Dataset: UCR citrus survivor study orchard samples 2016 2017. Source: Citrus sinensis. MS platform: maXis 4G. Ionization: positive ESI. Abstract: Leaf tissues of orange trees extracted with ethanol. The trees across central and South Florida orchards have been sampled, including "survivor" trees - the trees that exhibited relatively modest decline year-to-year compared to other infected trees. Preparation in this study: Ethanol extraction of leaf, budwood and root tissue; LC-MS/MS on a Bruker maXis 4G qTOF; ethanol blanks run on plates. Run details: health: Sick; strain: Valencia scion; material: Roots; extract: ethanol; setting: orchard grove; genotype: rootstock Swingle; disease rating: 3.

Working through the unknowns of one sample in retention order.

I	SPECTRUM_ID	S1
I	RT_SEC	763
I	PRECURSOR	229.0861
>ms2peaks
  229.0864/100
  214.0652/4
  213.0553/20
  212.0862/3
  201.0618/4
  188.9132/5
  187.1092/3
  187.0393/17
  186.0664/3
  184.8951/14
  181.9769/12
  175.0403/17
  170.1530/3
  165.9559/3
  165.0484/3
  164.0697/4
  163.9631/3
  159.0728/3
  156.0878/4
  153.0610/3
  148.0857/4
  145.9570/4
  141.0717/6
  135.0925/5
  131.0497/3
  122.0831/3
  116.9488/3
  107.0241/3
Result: Ion formula C14H13O3+; adduct and structure open.

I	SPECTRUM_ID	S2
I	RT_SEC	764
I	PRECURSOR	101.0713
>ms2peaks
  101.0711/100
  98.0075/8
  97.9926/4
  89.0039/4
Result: Best ion formula, uncertain: C4H9N2O+. This scan alone may not settle the call.

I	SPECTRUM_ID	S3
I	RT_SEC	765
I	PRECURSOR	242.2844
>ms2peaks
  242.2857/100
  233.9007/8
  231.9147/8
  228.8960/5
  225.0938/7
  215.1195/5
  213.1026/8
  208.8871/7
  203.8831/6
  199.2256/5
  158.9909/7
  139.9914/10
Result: Best ion formula, uncertain: C16H36N+.

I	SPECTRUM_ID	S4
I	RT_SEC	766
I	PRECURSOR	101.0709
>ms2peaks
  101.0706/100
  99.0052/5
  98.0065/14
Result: Best ion formula, uncertain: C4H9N2O+.

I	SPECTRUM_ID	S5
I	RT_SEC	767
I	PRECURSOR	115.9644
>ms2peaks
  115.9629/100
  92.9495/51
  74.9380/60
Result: Reads as nickel adduct ion (NiC2H4NO+).

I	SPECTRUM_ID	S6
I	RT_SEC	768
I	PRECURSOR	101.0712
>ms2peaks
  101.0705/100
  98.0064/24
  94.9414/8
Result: Best ion formula, uncertain: C4H9N2O+.

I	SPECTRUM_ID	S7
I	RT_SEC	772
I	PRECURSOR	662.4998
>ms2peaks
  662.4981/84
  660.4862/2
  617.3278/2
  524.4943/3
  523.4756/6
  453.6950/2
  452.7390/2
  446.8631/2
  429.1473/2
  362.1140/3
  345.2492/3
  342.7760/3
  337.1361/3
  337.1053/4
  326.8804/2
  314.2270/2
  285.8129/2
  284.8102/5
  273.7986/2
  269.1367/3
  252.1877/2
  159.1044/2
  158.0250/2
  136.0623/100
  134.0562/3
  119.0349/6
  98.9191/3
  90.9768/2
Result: Best ion formula, uncertain: C40H64N5O3+. This scan alone may not settle the call.
Fragment ions: 662.4981 = C40H64N5O3+ precursor; 523.4756 = C34H59N4+ (C6H5NO3 lost); 136.0623 = C5H6N5+; 119.0349 = C5H3N4+
Chance of each structure for C40H63N5O3 [M+H]+: adenosylhopane, CC(CCC1OC(n2cnc3c(N)ncnc32)C(O)C1O)C1CCC2(C)C1CCC1(C)C2CCC2C3(C)CCCC(C)(C)C3CCC21C (0.24); CC(CCC1OC(n2cnc3c(N)ncnc32)C(O)C1O)C1CC2CCC3(C)C(CCC4C5(C)CCCC(C)(C)C5CCC43C)C2(C)C1 (0.07); none of these (0.69)

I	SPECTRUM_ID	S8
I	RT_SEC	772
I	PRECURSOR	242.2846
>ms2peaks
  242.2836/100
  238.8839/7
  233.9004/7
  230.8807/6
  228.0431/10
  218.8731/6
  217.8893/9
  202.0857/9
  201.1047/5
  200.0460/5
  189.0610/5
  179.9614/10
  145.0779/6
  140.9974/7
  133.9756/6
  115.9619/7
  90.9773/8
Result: Best ion formula, uncertain: C16H36N+.

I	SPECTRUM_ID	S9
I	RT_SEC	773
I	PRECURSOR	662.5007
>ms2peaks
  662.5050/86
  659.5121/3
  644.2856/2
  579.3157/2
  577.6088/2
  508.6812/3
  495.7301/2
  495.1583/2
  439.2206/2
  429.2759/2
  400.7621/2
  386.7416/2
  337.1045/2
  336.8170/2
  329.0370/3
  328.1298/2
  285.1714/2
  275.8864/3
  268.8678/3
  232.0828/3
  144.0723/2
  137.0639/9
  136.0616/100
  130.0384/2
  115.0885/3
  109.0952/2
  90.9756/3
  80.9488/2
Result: Best ion formula, uncertain: C40H64N5O3+. This scan alone may not settle the call.
Fragment ions: 662.5050 = C40H64N5O3+ precursor; 136.0616 = C5H6N5+
Chance of each structure for C40H63N5O3 [M+H]+: adenosylhopane, CC(CCC1OC(n2cnc3c(N)ncnc32)C(O)C1O)C1CCC2(C)C1CCC1(C)C2CCC2C3(C)CCCC(C)(C)C3CCC21C (0.24); CC(CCC1OC(n2cnc3c(N)ncnc32)C(O)C1O)C1CC2CCC3(C)C(CCC4C5(C)CCCC(C)(C)C5CCC43C)C2(C)C1 (0.12); none of these (0.64)

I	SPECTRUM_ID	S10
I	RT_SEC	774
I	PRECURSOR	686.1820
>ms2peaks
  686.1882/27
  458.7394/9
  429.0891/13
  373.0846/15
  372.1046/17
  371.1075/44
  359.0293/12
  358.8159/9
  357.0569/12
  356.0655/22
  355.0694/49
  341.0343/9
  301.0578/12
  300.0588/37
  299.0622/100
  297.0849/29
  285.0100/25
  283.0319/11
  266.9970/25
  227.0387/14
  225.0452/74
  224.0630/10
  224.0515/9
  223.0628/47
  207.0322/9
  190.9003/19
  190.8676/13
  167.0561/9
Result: Reads as siloxane background ion.

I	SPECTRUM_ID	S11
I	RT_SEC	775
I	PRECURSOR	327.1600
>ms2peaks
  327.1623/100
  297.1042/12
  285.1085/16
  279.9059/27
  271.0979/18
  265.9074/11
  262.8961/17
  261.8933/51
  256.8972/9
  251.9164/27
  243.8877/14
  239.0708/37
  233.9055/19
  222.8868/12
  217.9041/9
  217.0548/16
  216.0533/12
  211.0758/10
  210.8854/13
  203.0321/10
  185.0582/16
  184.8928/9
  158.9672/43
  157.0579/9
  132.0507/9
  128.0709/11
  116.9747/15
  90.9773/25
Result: Ion formula C20H23O4+; adduct and structure open. This scan alone may not settle the call. Much of the strong signal is not assigned to this ion.

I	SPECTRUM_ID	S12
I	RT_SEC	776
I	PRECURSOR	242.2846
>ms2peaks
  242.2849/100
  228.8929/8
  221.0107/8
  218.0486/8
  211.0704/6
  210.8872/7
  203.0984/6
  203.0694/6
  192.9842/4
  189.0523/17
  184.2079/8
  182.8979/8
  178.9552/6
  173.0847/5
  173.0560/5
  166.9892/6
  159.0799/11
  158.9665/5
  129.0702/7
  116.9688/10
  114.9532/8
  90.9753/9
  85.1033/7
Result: Best ion formula, uncertain: C16H36N+.

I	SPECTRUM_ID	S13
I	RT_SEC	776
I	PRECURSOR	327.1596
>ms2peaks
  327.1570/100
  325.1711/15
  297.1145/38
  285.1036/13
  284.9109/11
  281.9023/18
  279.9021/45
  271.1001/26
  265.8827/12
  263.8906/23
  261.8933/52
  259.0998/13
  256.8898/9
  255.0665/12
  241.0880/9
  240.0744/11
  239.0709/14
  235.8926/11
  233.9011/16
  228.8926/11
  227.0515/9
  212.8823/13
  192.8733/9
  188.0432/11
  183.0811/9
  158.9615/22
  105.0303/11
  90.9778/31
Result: Best ion formula, uncertain: C20H23O4+. Much of the strong signal is not assigned to this ion.

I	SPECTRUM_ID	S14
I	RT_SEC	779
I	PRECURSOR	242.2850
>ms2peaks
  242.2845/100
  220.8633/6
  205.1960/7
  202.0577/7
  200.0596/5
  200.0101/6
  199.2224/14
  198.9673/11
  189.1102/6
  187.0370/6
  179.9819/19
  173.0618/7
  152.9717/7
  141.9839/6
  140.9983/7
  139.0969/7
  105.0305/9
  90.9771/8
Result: Best ion formula, uncertain: C16H36N+. This scan alone may not settle the call.

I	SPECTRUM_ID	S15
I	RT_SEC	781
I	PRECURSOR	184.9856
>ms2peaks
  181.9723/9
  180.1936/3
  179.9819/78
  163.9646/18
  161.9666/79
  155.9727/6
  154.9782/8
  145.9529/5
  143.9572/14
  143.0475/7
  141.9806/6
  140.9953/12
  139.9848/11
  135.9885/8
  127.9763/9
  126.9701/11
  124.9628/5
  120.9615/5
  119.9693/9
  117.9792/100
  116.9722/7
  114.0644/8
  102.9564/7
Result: Reads as inorganic or metal-containing ion.

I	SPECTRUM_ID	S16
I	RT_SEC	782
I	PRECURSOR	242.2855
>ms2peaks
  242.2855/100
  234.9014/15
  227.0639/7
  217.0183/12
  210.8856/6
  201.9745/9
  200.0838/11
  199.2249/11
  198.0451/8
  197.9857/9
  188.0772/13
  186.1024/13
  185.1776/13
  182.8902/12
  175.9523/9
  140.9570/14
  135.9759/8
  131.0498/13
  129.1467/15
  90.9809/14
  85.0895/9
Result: Best ion formula, uncertain: C16H36N+. This scan alone may not settle the call. Much of the strong signal is not assigned to this ion.

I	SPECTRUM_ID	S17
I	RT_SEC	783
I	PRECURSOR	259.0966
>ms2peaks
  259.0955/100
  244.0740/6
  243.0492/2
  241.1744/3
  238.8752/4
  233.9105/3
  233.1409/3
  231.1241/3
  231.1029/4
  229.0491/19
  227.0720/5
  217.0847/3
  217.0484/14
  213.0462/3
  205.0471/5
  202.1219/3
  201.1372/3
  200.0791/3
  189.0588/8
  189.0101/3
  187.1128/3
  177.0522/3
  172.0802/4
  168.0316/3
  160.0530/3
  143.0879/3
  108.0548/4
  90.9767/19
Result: Ion formula C15H15O4+; adduct and structure open.

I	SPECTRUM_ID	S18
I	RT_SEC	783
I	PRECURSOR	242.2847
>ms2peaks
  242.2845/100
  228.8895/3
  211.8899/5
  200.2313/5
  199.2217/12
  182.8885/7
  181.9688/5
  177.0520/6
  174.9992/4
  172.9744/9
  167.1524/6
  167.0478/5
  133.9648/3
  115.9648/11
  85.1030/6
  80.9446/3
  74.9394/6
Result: Best ion formula, uncertain: C16H36N+.

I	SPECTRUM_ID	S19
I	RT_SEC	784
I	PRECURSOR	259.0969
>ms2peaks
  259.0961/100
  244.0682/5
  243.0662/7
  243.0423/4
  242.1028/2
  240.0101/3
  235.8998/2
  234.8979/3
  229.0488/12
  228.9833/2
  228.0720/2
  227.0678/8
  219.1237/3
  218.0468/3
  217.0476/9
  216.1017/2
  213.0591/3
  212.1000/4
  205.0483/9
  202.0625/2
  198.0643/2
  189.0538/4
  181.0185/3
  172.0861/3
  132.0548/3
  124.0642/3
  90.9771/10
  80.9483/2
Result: Ion formula C15H15O4+; adduct and structure open.
